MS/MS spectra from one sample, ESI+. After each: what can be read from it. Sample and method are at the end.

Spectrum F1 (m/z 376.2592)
(125.0709, 3) <C6H9N2O+>
(126.0549, 3) <C6H8NO2+>
(191.1178, 2) <C11H15N2O+>
(208.1444, 5) <C11H18N3O+>
(209.1282, 15) <C11H17N2O2+>
(210.1317, 2)
(218.1287, 8) <C12H16N3O+>
(219.1131, 2) <C12H15N2O2+>
(275.1754, 9) <C16H23N2O2+ (piece *c1cc(NC(=O)C(C)(C)C)cc(NC(=O)C(C)(C)C)c1)>
(292.2018, 18) <C16H26N3O2+ (piece *Nc1cc(NC(=O)C(C)(C)C)cc(NC(=O)C(C)(C)C)c1)>
(293.1869, 7) <C16H25N2O3+>
(302.1863, 15) <C17H24N3O2+>
(303.1896, 3)
(376.2596, 100) <C21H34N3O3+ (precursor)>
What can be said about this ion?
[M+H]+ of C21H33N3O3, probably CC(C)(C)C(=O)Nc1cc(NC(=O)C(C)(C)C)cc(NC(=O)C(C)(C)C)c1. Likely class: Benzene and substituted derivatives. Estimated probability 0.71. Elutes at 8.2 min.
Structure candidates for C21H33N3O3 [M+H]+, most likely first: CC(C)(C)C(=O)Nc1cc(NC(=O)C(C)(C)C)cc(NC(=O)C(C)(C)C)c1, p=0.71; something else, p=0.29

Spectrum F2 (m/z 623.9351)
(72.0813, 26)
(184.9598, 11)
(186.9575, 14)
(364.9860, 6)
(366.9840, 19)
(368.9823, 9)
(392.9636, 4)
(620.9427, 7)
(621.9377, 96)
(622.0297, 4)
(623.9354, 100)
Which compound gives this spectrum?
Likely inorganic or metal-containing ion. Estimated probability 0.80. Elutes at 6.6 min.

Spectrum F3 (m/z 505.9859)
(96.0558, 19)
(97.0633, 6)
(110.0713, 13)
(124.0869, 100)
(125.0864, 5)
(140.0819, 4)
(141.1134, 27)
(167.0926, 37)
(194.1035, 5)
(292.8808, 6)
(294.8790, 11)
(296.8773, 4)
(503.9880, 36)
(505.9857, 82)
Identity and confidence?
By mass alone: 141.1134 C6H13N4+, 124.0869 C6H10N3+, 110.0713 C5H8N3+, 96.0558 C4H6N3+. Formula: undetermined. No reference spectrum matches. Elutes at 7.0 min.

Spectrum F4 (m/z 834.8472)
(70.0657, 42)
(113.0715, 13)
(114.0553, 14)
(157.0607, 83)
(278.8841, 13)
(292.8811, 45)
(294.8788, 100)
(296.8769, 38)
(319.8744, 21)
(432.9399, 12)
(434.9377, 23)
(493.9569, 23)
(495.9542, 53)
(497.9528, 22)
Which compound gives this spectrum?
By mass alone: 157.0607 C6H9N2O3+, 114.0553 C5H8NO2+, 113.0715 C5H9N2O+, 70.0657 C4H8N+. Formula: undetermined. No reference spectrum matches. Elutes at 7.9 min.

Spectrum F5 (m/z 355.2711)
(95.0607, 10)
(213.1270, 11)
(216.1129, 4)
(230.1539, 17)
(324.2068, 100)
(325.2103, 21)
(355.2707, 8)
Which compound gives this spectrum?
Composition C18H35N4O3+; not identified further. This scan alone may not settle the call. Much of the strong signal is not assigned to this ion. Elutes at 7.1 min.

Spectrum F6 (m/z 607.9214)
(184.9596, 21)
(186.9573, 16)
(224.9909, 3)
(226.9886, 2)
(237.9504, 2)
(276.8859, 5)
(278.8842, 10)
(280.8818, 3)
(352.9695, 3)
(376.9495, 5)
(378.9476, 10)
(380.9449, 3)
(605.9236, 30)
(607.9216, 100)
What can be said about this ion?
Likely inorganic or metal-containing ion. Estimated probability 0.80. Elutes at 6.6 min.

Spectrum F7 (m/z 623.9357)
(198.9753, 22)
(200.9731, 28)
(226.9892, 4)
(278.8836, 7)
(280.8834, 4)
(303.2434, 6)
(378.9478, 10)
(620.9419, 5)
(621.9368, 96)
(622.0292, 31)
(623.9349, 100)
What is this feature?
Likely inorganic or metal-containing ion. Estimated probability 0.80. Elutes at 7.2 min.

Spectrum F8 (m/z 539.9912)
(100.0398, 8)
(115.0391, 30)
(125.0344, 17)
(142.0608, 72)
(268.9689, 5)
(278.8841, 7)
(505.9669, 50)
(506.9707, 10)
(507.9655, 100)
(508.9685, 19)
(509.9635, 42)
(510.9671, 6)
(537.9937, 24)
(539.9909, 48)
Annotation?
Neutral losses: CH4O to 507.9655. By mass alone: 142.0608 C5H8N3O2+, 125.0344 C5H5N2O2+, 115.0391 C5H7O3+, 100.0398 C4H6NO2+. Formula: undetermined. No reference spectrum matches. Elutes at 6.4 min.

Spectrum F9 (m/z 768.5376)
(376.2592, 100) <C21H34N3O3+>
(377.2626, 22)
(393.2857, 49)
(394.2878, 12)
(398.2415, 59) <C18H32N5O5+>
(399.2450, 9)
Annotation?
Tentatively CC(C)(C)C(=O)Nc1cc(NC(=O)C(C)(C)C)cc(NC(=O)C(C)(C)C)c1 (C21H33N3O3, [2M+NH4]+). This ion alone may not settle the call. Estimated probability 0.55. Elutes at 8.3 min.

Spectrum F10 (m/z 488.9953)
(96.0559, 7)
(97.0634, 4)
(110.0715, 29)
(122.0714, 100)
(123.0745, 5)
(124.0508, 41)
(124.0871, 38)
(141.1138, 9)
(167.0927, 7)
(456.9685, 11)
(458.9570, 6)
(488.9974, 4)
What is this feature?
Neutral losses: CH4O to 456.9685. By mass alone: 141.1138 C6H13N4+, 124.0871 C6H10N3+, 124.0508 C5H6N3O+, 122.0714 C6H8N3+, 110.0715 C5H8N3+, 96.0559 C4H6N3+. Formula: undetermined. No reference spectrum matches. Elutes at 6.7 min.

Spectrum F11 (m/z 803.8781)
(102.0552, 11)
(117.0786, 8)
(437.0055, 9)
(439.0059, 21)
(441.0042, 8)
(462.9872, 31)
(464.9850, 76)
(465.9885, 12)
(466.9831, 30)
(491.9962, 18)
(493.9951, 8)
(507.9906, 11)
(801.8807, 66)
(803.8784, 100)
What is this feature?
By mass alone: 102.0552 C4H8NO2+. Formula: undetermined. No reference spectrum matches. Elutes at 7.0 min.

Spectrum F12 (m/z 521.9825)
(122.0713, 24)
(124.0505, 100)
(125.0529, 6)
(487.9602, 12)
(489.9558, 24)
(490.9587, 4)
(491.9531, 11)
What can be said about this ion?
Neutral losses: CH4O to 489.9558. By mass alone: 124.0505 C5H6N3O+, 122.0713 C6H8N3+. Formula: undetermined. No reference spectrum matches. Elutes at 6.9 min.

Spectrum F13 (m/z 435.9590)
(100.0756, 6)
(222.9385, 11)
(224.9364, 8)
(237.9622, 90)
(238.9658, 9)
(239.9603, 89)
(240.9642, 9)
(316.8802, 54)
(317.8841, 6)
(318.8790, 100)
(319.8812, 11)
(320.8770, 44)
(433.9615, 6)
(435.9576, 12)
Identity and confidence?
Likely inorganic or metal-containing ion. Estimated probability 0.80. Elutes at 7.7 min.

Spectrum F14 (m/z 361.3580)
(72.0806, 8) <C4H10N+>
(84.0809, 8) <C5H10N+>
(121.1000, 5)
(149.1321, 4) <C11H17+>
(237.1497, 7)
(277.1407, 12)
(290.2841, 6) <C20H36N+>
(361.3575, 100) <C24H45N2+ (precursor)>
Which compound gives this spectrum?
C24H45N2+; most likely C24H44N2 as [M+H]+. No structure assigned. This scan alone may not settle the call. Estimated probability 0.89. Elutes at 8.2 min.

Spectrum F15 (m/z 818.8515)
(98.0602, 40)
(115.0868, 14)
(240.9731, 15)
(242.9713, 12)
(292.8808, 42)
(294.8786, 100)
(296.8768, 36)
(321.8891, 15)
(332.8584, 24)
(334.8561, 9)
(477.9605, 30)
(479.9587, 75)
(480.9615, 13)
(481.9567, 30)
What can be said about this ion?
By mass alone: 115.0868 C5H11N2O+, 98.0602 C5H8NO+. Formula: undetermined. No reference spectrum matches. Elutes at 8.4 min.

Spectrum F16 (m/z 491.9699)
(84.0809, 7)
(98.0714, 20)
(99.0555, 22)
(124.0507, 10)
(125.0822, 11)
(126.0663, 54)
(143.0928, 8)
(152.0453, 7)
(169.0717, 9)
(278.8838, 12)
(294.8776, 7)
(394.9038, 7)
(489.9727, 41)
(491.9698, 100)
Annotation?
By mass alone: 152.0453 C6H6N3O2+, 143.0928 C5H11N4O+, 126.0663 C5H8N3O+, 125.0822 C5H9N4+, 124.0507 C5H6N3O+, 99.0555 C4H7N2O+, 98.0714 C4H8N3+, 84.0809 C5H10N+. Formula: undetermined. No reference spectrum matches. Elutes at 6.6 min.

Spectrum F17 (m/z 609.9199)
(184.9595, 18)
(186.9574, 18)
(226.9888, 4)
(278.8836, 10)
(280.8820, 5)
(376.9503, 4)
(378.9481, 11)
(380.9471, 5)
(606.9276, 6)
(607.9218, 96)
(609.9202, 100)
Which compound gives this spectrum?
Likely inorganic or metal-containing ion. Estimated probability 0.80. Elutes at 6.6 min.

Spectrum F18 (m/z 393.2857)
(209.1284, 5) <C11H17N2O2+>
(292.2021, 9) <C16H26N3O2+>
(293.1862, 7) <C16H25N2O3+>
(302.1864, 13)
(376.2591, 100) <C21H34N3O3+>
(377.2625, 22)
Annotation?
Tentatively CC(C)(C)C(=O)Nc1cc(NC(=O)C(C)(C)C)cc(NC(=O)C(C)(C)C)c1 (C21H33N3O3, [M+NH4]+). Estimated probability 0.67. Elutes at 8.3 min.
Structure candidates for C21H33N3O3 [M+NH4]+, most likely first: CC(C)(C)C(=O)Nc1cc(NC(=O)C(C)(C)C)cc(NC(=O)C(C)(C)C)c1, p=0.67; N-[3,5-bis(2-methylbutanoylamino)phenyl]-2-methylbutanamide, CCC(C)C(=O)Nc1cc(NC(=O)C(C)CC)cc(NC(=O)C(C)CC)c1, p=0.05; something else, p=0.28

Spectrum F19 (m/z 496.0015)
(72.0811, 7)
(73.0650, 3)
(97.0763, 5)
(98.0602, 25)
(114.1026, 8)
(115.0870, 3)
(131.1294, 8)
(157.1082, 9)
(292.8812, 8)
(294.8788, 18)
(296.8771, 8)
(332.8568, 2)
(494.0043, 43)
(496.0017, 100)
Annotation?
By mass alone: 157.1082 C6H13N4O+, 131.1294 C5H15N4+, 115.0870 C5H11N2O+, 114.1026 C5H12N3+, 97.0763 C5H9N2+, 73.0650 C4H9O+, 72.0811 C4H10N+. Formula: undetermined. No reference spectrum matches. Elutes at 6.9 min.

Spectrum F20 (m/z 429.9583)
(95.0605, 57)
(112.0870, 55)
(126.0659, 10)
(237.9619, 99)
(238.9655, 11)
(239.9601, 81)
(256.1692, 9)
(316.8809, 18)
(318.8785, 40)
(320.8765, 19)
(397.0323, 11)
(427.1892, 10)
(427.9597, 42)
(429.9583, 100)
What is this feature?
Likely inorganic or metal-containing ion. Estimated probability 0.80. Elutes at 6.5 min.

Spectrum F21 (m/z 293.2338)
(98.0714, 4) <C4H8N3+>
(110.0713, 100) <C5H8N3+>
(111.0742, 5)
(293.2333, 94) <C16H29N4O+ (precursor)>
Identity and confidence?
C16H29N4O+; most likely C16H28N4O as [M+H]+. No structure assigned. Estimated probability 0.86. Elutes at 7.1 min.

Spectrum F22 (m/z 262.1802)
(111.0314, 7) <C5H5NO2+•>
(112.0389, 3) <C5H6NO2+>
(126.0547, 41) <C6H8NO2+>
(262.1797, 100) <C16H24NO2+ (precursor)>
What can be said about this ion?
C16H24NO2+; most likely C16H23NO2 as [M+H]+. No structure assigned. Estimated probability 0.74. Elutes at 8.2 min.
Structure candidates for C16H23NO2 [M+H]+, most likely first: 1-(3,7-dimethylocta-2,6-dienyl)-3-methoxypyridin-2-one, COc1cccn(CC=C(C)CCC=C(C)C)c1=O, p=0.12; something else, p=0.88

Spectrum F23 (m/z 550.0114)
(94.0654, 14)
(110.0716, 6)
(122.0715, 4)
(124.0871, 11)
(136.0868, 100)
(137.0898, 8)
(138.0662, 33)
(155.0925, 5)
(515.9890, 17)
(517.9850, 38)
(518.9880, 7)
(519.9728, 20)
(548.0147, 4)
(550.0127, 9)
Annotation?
Neutral losses: CH4O to 517.9850. By mass alone: 155.0925 C6H11N4O+, 138.0662 C6H8N3O+, 136.0868 C7H10N3+, 124.0871 C6H10N3+, 110.0716 C5H8N3+, 94.0654 C6H8N+. Formula: undetermined. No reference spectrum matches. Elutes at 7.0 min.

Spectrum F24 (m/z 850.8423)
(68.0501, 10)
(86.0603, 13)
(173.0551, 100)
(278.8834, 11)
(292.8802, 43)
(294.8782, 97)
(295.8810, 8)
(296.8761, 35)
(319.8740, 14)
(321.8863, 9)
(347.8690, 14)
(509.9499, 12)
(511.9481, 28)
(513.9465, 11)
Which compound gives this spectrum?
By mass alone: 86.0603 C4H8NO+, 68.0501 C4H6N+. Formula: undetermined. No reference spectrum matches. Elutes at 7.7 min.

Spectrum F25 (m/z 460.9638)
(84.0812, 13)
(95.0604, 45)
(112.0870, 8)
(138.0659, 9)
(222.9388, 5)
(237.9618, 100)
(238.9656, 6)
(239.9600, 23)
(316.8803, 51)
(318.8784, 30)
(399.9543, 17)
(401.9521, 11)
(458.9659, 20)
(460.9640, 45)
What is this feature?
Likely inorganic or metal-containing ion. Estimated probability 0.80. Elutes at 6.5 min.

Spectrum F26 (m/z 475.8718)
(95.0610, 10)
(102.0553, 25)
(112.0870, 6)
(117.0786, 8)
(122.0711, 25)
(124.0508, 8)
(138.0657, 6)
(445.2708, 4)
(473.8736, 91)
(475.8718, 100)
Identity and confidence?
By mass alone: 138.0657 C6H8N3O+, 124.0508 C5H6N3O+, 122.0711 C6H8N3+, 112.0870 C5H10N3+, 102.0553 C4H8NO2+, 95.0610 C5H7N2+. Formula: undetermined. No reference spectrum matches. Elutes at 6.5 min.

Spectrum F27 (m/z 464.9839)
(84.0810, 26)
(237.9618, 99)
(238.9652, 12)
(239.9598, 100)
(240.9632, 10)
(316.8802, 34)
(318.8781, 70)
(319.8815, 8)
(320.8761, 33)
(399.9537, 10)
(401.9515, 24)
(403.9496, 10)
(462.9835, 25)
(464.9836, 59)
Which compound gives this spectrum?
Likely inorganic or metal-containing ion. Estimated probability 0.80. Elutes at 6.5 min.

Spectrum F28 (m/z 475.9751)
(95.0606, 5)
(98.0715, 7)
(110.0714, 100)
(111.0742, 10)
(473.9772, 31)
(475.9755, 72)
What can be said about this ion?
By mass alone: 110.0714 C5H8N3+, 98.0715 C4H8N3+, 95.0606 C5H7N2+. Formula: undetermined. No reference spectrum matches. Elutes at 6.6 min.

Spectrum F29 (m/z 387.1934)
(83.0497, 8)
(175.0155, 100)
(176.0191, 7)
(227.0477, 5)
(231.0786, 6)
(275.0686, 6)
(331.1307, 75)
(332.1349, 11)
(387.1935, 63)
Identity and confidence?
Neutral losses: C4H8 to 331.1307. By mass alone: 83.0497 C5H7O+. Formula: undetermined. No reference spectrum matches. Elutes at 8.4 min.

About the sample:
Organism or sample type: Verongula (sponge)
Material: frozen sponge tissue
Extract: dichloromethane-methanol (1:1)
Method: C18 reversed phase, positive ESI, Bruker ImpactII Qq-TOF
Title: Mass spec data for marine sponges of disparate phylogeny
Keywords: Marine sponge, Natural products
